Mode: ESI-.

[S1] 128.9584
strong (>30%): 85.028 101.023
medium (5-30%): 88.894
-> Likely inorganic or metal-containing ion. This scan alone may not settle the call. Estimated probability 0.78. The spectrum may be mixed. It comes off at 1488 s. Collision energy 21.5.

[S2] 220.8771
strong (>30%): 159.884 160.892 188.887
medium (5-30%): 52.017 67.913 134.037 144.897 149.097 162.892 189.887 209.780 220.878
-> Likely inorganic or metal-containing ion. Estimated probability 0.80. It comes off at 1490 s. Collision energy 21.5.

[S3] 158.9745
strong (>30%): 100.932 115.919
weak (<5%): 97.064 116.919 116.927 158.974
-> Likely inorganic or metal-containing ion. Estimated probability 0.80. It comes off at 1488 s. Collision energy 21.5.

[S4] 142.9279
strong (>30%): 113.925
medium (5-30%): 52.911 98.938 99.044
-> Likely inorganic or metal-containing ion. Estimated probability 0.65. The spectrum may be mixed. It comes off at 1490 s. Collision energy 21.5.

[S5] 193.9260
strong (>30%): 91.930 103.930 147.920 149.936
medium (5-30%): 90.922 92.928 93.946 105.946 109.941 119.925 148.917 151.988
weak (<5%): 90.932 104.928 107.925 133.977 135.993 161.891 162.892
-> Likely inorganic or metal-containing ion. Estimated probability 0.80. It comes off at 1491 s. Collision energy 21.5.

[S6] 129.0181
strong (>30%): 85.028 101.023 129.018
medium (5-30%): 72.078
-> Likely inorganic or metal-containing ion. This scan alone may not settle the call. Estimated probability 0.78. The spectrum may be mixed. It comes off at 1489 s. Collision energy 21.5.

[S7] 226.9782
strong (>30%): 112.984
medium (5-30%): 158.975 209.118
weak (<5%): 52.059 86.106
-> Likely inorganic or metal-containing ion. This scan alone may not settle the call. Estimated probability 0.78. It comes off at 1488 s. Collision energy 21.5.

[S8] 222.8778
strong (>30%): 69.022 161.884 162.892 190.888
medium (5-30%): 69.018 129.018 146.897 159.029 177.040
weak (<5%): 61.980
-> Likely inorganic or metal-containing ion. Estimated probability 0.80. The spectrum may be mixed. It comes off at 1490 s. Collision energy 21.5.

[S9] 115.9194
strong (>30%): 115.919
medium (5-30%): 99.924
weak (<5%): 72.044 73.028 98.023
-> Likely inorganic or metal-containing ion. Estimated probability 0.80. It comes off at 1487 s. Collision energy 21.5.

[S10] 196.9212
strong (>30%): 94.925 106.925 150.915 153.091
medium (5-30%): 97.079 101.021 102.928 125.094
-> Likely inorganic or metal-containing ion. This scan alone may not settle the call. Estimated probability 0.78. It comes off at 1485 s. Collision energy 21.5.

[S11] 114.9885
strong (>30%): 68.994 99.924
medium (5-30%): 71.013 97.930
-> Likely inorganic or metal-containing ion. This scan alone may not settle the call. Estimated probability 0.78. The spectrum may be mixed. It comes off at 1488 s. Collision energy 21.5.

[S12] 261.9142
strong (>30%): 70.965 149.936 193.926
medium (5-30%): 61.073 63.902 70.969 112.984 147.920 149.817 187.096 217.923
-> Likely inorganic or metal-containing ion. Estimated probability 0.80. It comes off at 1486 s. Collision energy 21.5.

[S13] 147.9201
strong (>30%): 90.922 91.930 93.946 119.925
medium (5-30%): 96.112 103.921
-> Likely inorganic or metal-containing ion. Estimated probability 0.80. It comes off at 1488 s. Collision energy 21.5.

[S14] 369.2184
strong (>30%): 233.166 [C14H21N2O-] 295.182 [C19H23N2O- loss of C3H6O2]
medium (5-30%): 76.904 145.973 230.916 312.115
-> Ion formula probably C22H29N2O3-. This scan alone may not settle the call. Estimated probability 0.81. It comes off at 1491 s. Collision energy 21.5.

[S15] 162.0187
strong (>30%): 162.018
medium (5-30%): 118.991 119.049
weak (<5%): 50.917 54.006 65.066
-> Likely inorganic or metal-containing ion. This scan alone may not settle the call. Estimated probability 0.78. It comes off at 1487 s. Collision energy 21.5.

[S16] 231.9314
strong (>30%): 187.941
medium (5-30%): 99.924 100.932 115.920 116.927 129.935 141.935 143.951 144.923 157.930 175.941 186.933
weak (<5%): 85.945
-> Likely inorganic or metal-containing ion. Estimated probability 0.80. It comes off at 1489 s. Collision energy 21.5.

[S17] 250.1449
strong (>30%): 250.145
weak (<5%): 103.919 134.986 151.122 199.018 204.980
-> Likely inorganic or metal-containing ion. This scan alone may not settle the call. Estimated probability 0.78. It comes off at 1486 s. Collision energy 21.5.

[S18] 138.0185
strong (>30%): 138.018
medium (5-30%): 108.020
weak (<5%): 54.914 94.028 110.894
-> Likely inorganic or metal-containing ion. This scan alone may not settle the call. Estimated probability 0.78. It comes off at 1487 s. Collision energy 21.5.

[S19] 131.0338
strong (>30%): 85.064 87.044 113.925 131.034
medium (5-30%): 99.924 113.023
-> Mass differences fit CO2 to 87.044. Formula: undetermined. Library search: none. The spectrum may be mixed. It comes off at 1489 s. Collision energy 21.5.

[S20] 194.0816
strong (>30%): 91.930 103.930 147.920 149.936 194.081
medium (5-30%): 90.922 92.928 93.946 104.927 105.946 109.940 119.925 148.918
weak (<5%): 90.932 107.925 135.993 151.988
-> Likely inorganic or metal-containing ion. Estimated probability 0.80. The spectrum may be mixed. It comes off at 1486 s. Collision energy 21.5.

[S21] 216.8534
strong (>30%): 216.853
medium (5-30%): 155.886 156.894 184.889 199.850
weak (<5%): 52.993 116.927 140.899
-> Likely inorganic or metal-containing ion. Estimated probability 0.80. It comes off at 1488 s. Collision energy 21.5.

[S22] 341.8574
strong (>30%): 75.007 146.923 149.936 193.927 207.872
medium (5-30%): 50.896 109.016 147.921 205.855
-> Likely inorganic or metal-containing ion. Estimated probability 0.80. It comes off at 1489 s. Collision energy 21.5.

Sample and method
Organism or sample type: Solanum lycopersicum
MS platform: Thermo Q Exactive Plus Orbitrap
Preparation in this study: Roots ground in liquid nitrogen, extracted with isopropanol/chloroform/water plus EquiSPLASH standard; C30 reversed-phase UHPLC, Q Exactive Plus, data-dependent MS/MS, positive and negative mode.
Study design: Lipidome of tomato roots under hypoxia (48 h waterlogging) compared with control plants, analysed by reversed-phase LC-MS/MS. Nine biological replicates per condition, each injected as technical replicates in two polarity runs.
Run details: treatment: control (no waterlogging); material: roots; method: C30 reversed phase, negative mode; strain: Moneymaker; extract: isopropanol/chloroform/methanol lipid extraction
Study: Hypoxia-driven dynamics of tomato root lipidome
